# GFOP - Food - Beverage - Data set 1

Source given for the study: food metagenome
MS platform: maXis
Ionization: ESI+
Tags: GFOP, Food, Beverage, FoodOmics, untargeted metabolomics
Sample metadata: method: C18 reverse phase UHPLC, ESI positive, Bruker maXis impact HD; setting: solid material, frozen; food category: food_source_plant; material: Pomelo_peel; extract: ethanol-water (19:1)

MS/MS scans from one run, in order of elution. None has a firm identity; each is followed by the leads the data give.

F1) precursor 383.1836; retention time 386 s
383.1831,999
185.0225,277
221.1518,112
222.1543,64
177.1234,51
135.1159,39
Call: Tentative composition C21H28NaO5+. Another ion of the same compound would help confirm this.

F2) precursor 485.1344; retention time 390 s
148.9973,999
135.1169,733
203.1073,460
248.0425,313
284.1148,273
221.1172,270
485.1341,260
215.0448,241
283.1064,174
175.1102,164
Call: Low-mass fragments fit 135.1169 C10H15+.

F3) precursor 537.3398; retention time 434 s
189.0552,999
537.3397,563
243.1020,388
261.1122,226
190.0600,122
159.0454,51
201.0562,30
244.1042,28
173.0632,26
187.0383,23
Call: Tentative composition C28H50NaO8+. Another ion of the same compound would help confirm this.
Assigned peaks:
  537.3397: precursor
  261.1122: C15H17O4+
  243.1020: C15H15O3+
  189.0552: C11H9O3+
  159.0454: C10H7O2+

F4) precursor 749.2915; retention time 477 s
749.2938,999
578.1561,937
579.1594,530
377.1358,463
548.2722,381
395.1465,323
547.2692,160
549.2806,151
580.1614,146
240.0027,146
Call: Tentatively CC(=CCOc1c2c(cc3occc13)OC1(C=C2)OC(CCC(C)=CCOc2c3ccoc3cc3oc(=O)ccc23)C(C)(C)O1)CCC(O)C(C)(C)O or a related isomer (C42H46O11, [M+Na]+).
Assigned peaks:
  749.2938: precursor
  578.1561: C32H27NaO9+•
  549.2806: C40H37O2+
  548.2722: C40H36O2+•
  395.1465: C21H24NaO6+
  377.1358: C21H22NaO5+
Structure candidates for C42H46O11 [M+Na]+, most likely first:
  CC(=CCOc1c2c(cc3occc13)OC1(C=C2)OC(CCC(C)=CCOc2c3ccoc3cc3oc(=O)ccc23)C(C)(C)O1)CCC(O)C(C)(C)O 0.37
  Paradisin A, CC(=CCOc1c2ccoc2cc2oc(=O)ccc12)CCC(OC(C)(C)C(O)CCC(C)=CCOc1c2ccoc2cc2oc(=O)ccc12)C(C)(C)O 0.19
  CC(=CCOc1c2c(cc3ccoc13)OC1(C=C2)OC(CCC(C)=CCOc2c3ccoc3cc3oc(=O)ccc23)C(C)(C)O1)CCC(O)C(C)(C)O 0.04
  none of these 0.40
